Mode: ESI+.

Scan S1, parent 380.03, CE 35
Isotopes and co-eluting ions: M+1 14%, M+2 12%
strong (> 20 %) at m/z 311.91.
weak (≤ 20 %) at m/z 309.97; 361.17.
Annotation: Likely inorganic or metal-containing ion. This scan alone may not settle the call. Confidence 0.78. Retention 14.6 min.

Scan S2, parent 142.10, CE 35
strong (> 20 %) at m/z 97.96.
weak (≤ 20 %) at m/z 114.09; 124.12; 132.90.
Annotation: Best ion formula, uncertain: C6H12N3O+. This scan alone may not settle the call. Retention 14.6 min.

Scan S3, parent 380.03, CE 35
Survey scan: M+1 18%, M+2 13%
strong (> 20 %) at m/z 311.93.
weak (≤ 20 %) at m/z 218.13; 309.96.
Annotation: Likely inorganic or metal-containing ion. This scan alone may not settle the call. Confidence 0.78. Retention 14.6 min.

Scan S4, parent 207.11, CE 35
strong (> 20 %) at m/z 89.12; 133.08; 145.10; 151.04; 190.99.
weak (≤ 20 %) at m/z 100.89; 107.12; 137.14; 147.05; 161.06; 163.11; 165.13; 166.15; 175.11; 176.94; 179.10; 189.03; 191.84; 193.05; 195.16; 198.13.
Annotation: Best ion formula, uncertain: C11H15N2O2+. Another ion of the same compound would help confirm this. Retention 14.6 min.

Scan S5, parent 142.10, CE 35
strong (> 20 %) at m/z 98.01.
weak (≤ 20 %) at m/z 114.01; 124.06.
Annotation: Best ion formula, uncertain: C6H12N3O+. This scan alone may not settle the call. Retention 14.6 min.

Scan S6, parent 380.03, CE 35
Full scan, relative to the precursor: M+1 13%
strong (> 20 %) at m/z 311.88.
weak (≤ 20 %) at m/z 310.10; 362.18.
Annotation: Likely inorganic or metal-containing ion. This scan alone may not settle the call. Confidence 0.78. Retention 14.7 min.

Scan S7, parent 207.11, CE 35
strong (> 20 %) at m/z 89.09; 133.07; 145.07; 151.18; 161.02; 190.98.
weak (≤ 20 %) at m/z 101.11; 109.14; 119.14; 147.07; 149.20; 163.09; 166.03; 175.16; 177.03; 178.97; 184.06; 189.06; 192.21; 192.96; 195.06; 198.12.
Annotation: Best ion formula, uncertain: C11H15N2O2+. Another ion of the same compound would help confirm this. Retention 14.7 min.

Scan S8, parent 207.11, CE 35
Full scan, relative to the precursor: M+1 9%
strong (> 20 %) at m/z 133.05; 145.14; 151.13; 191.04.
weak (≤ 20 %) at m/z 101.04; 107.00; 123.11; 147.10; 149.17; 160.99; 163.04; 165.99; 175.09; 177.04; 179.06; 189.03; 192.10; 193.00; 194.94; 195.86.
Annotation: Best ion formula, uncertain: C11H15N2O2+. Another ion of the same compound would help confirm this. Retention 14.7 min.

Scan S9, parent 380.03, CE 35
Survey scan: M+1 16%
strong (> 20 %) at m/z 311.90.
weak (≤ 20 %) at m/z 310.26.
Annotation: Likely inorganic or metal-containing ion. This scan alone may not settle the call. Confidence 0.78. Retention 14.7 min.

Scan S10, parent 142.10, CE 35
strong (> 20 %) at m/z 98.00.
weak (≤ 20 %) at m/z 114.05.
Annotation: Best ion formula, uncertain: C6H12N3O+. This scan alone may not settle the call. Retention 14.7 min.

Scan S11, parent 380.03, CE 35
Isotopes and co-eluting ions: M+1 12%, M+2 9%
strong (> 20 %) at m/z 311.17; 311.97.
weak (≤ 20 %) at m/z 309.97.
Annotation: Likely inorganic or metal-containing ion. This scan alone may not settle the call. Confidence 0.78. Retention 14.7 min.

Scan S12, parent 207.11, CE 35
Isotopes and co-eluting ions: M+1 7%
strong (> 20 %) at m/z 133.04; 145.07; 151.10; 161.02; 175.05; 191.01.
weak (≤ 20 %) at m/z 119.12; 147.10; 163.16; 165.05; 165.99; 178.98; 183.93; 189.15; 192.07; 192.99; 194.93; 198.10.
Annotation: Best ion formula, uncertain: C11H15N2O2+. Another ion of the same compound would help confirm this. Retention 14.8 min.

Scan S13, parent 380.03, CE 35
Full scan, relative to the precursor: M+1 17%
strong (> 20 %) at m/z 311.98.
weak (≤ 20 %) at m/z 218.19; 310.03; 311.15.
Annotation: Likely inorganic or metal-containing ion. This scan alone may not settle the call. Confidence 0.78. Retention 14.8 min.

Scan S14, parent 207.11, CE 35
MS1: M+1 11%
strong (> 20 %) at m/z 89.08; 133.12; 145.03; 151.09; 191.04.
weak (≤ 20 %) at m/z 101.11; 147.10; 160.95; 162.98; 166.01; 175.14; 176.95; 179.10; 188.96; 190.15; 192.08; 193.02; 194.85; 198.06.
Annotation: Best ion formula, uncertain: C11H15N2O2+. Another ion of the same compound would help confirm this. Retention 14.8 min.

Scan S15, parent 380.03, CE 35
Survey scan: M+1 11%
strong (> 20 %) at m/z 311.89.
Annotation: Likely inorganic or metal-containing ion. This scan alone may not settle the call. Confidence 0.78. Retention 14.8 min.

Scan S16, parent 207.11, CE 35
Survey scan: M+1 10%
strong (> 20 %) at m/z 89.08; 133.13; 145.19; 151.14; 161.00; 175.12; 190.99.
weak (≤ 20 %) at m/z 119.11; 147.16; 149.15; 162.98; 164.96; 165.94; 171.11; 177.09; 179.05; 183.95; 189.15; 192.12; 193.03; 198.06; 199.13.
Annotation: Best ion formula, uncertain: C11H15N2O2+. Another ion of the same compound would help confirm this. Retention 14.8 min.

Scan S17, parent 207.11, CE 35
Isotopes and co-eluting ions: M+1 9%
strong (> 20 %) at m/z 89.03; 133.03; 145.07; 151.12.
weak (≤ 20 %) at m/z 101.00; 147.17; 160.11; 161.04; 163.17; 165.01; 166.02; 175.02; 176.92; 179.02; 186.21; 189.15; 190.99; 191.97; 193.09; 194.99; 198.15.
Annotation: Best ion formula, uncertain: C11H15N2O2+. Another ion of the same compound would help confirm this. Retention 14.8 min.

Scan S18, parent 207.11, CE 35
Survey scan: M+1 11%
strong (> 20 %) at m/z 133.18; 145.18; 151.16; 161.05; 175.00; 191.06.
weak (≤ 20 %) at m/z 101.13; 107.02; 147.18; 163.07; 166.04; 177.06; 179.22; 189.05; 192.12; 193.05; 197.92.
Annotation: Best ion formula, uncertain: C11H15N2O2+. Another ion of the same compound would help confirm this. Retention 14.9 min.

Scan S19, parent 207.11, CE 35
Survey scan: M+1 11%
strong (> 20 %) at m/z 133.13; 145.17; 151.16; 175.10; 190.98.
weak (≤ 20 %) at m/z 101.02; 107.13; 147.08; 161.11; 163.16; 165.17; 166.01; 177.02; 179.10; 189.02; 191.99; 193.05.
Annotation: Composition C11H15N2O2+; not identified further. Another ion of the same compound would help confirm this. Retention 14.9 min.

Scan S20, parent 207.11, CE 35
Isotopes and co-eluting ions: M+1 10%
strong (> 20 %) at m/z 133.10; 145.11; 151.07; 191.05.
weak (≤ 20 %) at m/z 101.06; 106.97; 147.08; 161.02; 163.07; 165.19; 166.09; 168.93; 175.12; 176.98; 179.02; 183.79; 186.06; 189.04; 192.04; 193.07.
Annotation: Composition C11H15N2O2+; not identified further. Another ion of the same compound would help confirm this. Retention 14.9 min.

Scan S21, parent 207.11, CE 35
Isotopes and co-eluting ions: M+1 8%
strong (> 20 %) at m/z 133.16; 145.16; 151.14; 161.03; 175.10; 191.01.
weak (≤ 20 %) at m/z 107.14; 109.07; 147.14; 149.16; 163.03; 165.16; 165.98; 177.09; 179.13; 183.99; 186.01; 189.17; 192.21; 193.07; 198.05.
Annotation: Composition C11H15N2O2+; not identified further. Another ion of the same compound would help confirm this. Retention 15.0 min.

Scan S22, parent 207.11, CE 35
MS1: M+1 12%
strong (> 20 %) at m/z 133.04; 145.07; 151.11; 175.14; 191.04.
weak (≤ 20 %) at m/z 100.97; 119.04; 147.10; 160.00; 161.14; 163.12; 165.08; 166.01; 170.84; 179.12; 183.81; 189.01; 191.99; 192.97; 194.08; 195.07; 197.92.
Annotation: Best ion formula, uncertain: C11H15N2O2+. Another ion of the same compound would help confirm this. Retention 15.0 min.

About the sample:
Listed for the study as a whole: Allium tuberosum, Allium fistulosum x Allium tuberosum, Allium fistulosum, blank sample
MS platform: LTQ-FT (Thermo Fisher Scientific)
Sample: tissue: leaf; cultivar: Nakamidori; organism: Allium fistulosum x Allium tuberosum
Title: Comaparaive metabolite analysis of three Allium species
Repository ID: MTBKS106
